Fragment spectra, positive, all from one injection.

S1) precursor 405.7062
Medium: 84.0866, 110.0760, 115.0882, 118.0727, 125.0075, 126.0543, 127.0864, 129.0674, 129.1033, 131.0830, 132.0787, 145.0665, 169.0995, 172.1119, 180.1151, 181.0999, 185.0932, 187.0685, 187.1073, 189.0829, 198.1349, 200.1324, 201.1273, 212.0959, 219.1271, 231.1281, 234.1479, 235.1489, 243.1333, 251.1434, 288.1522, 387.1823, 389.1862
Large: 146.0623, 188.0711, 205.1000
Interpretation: Low-mass fragments fit 172.1119 C12H14N+, 129.1033 C6H13N2O+. Formula: undetermined. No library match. Retention time: 2.3 min.

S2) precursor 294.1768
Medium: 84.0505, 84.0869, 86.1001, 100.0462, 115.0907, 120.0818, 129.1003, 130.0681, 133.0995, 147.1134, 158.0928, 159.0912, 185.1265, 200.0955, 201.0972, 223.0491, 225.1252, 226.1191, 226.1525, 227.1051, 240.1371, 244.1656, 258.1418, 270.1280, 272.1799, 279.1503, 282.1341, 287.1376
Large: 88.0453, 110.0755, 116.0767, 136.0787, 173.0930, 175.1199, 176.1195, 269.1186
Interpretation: Formula: undetermined. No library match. Retention time: 2.3 min.

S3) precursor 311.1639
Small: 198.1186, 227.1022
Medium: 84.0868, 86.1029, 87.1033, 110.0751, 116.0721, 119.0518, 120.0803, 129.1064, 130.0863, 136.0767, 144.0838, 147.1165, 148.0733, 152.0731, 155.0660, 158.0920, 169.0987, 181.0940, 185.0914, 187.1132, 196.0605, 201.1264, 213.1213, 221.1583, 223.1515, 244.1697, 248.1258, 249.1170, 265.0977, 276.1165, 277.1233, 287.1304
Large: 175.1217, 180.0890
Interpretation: Low-mass fragments fit 147.1165 C11H15+, 136.0767 C8H10NO+, 120.0803 C8H10N+. Possible markers: 136.0767 (tyrosine immonium). Formula: undetermined. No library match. Retention time: 2.3 min.

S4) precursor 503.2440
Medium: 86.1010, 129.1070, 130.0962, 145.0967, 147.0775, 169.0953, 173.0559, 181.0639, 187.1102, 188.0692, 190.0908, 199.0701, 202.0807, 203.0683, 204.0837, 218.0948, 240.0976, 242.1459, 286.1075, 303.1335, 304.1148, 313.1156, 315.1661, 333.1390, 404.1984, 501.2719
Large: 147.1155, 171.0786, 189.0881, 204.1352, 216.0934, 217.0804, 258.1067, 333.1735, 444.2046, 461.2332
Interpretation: Low-mass fragments fit 173.0559 C6H9N2O4+, 145.0967 C6H13N2O2+. Formula: undetermined. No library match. Retention time: 2.4 min.

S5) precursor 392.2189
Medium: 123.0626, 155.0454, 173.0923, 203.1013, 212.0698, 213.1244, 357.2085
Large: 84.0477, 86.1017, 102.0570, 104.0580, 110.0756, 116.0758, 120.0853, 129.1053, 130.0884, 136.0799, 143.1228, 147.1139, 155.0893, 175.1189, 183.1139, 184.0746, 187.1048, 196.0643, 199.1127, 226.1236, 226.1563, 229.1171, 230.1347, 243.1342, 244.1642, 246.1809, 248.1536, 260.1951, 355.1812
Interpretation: Low-mass fragments fit 173.0923 C7H13N2O3+, 155.0454 C6H7N2O3+. Formula: undetermined. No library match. Retention time: 2.8 min.

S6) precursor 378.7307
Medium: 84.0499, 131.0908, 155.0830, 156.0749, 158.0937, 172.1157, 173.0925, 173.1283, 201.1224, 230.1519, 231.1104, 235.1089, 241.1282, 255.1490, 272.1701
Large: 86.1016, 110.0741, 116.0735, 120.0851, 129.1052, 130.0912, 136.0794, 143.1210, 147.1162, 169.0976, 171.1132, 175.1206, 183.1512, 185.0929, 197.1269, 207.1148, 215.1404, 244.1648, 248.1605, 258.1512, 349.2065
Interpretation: Low-mass fragments fit 173.0925 C7H13N2O3+, 147.1162 C11H15+. Formula: undetermined. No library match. Retention time: 2.8 min.

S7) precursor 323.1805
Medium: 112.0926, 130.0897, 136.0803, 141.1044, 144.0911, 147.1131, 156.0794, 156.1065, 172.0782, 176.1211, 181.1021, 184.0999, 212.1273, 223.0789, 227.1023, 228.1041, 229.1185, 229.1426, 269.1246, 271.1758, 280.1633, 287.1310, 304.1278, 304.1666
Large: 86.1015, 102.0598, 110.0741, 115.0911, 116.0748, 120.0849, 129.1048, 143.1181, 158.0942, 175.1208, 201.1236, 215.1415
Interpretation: Mass differences fit C6H12O6 to 143.1181. Low-mass fragments fit 147.1131 C6H15N2O2+. Formula: undetermined. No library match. Retention time: 2.9 min.

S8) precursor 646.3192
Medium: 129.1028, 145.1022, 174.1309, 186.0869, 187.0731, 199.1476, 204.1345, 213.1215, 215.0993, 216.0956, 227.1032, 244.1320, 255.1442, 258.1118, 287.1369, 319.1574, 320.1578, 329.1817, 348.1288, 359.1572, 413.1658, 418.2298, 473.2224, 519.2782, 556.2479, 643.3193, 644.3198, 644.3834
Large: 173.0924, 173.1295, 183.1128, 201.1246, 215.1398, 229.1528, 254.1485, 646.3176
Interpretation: Low-mass fragments fit 173.0924 C7H13N2O3+, 145.1022 C11H13+, 129.1028 C6H13N2O+. Formula: undetermined. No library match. Retention time: 3.0 min.

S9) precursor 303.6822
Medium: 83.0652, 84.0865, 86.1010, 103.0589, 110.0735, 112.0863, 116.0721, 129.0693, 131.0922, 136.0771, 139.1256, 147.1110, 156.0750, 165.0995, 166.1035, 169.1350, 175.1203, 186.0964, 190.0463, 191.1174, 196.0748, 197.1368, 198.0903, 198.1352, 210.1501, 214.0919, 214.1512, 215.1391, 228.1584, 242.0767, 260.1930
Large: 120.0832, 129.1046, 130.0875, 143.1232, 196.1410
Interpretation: Formula: undetermined. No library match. Retention time: 3.0 min.

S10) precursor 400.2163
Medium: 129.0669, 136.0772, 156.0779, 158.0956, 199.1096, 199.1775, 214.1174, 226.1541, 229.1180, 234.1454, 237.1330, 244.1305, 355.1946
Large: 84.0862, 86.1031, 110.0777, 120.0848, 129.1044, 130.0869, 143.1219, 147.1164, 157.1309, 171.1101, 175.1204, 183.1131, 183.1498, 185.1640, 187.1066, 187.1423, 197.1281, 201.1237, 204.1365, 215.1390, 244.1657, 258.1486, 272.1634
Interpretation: Low-mass fragments fit 147.1164 C11H15+, 130.0869 C6H12NO2+. Formula: undetermined. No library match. Retention time: 3.1 min.

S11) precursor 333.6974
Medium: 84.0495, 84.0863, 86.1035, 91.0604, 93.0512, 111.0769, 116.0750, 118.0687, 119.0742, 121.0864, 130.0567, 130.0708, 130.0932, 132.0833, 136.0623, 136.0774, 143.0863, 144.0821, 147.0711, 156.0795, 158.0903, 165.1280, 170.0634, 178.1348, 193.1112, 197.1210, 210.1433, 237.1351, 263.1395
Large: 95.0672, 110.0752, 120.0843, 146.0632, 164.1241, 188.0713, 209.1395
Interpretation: Formula: undetermined. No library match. Retention time: 3.1 min.

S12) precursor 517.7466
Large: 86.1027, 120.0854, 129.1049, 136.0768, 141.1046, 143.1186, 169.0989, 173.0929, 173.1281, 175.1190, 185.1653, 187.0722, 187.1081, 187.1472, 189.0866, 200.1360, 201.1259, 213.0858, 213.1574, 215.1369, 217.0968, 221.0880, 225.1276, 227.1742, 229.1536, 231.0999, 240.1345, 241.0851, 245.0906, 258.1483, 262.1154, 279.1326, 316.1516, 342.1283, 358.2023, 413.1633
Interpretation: Low-mass fragments fit 143.1186 C7H15N2O+, 136.0768 C8H10NO+. Possible markers: 136.0768 (tyrosine immonium). Formula: undetermined. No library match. Retention time: 3.1 min.

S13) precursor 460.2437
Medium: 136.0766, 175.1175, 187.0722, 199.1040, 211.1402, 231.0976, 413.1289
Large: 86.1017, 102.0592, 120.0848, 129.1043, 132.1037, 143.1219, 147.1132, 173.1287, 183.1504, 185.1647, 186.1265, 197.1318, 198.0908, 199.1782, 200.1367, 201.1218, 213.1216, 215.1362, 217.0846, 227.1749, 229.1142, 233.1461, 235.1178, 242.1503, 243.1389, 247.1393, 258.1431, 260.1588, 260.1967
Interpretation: Low-mass fragments fit 147.1132 C6H15N2O2+, 136.0766 C8H10NO+. Possible markers: 136.0766 (tyrosine immonium). Formula: undetermined. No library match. Retention time: 3.1 min.

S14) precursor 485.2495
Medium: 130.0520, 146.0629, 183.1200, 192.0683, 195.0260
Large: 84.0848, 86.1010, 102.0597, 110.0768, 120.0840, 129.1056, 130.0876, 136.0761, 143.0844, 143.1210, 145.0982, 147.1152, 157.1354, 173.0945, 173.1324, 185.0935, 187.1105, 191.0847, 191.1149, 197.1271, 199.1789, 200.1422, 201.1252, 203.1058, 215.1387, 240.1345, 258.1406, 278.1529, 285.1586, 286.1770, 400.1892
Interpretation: Low-mass fragments fit 173.1324 C13H17+, 136.0761 C8H10NO+. Possible markers: 136.0761 (tyrosine immonium). Formula: undetermined. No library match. Retention time: 3.1 min.

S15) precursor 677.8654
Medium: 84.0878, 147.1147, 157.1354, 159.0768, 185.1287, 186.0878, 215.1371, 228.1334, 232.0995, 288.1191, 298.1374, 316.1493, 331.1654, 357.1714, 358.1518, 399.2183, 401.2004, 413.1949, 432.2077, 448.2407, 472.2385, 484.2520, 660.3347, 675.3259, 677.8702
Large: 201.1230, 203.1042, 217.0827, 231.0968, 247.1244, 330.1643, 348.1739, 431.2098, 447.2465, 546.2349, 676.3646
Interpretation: Low-mass fragments fit 159.0768 C6H11N2O3+. Formula: undetermined. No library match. Retention time: 3.2 min.

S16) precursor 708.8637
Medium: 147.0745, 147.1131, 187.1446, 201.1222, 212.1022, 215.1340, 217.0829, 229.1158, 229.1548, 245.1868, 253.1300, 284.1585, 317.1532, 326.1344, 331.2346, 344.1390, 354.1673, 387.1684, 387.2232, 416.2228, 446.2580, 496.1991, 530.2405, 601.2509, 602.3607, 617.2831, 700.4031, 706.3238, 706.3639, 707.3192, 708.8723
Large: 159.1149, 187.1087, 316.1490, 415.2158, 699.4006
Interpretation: Low-mass fragments fit 147.1131 C6H15N2O2+. Formula: undetermined. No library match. Retention time: 3.3 min.

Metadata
Sample origin: Mus musculus
Acquired on: maXis 4G
Preparation in this study: Samples extracted with methanol-water (7:3) with sulfadimethoxine internal standard; reverse phase C18 LC-MS on a maXis qTOF, positive electrospray.
Run details: treatment: taurocholic acid gavage; material: caecum; extract: methanol-water (7:3)
Title: Bile acids gavage experiment
Tags: bile acids, mice
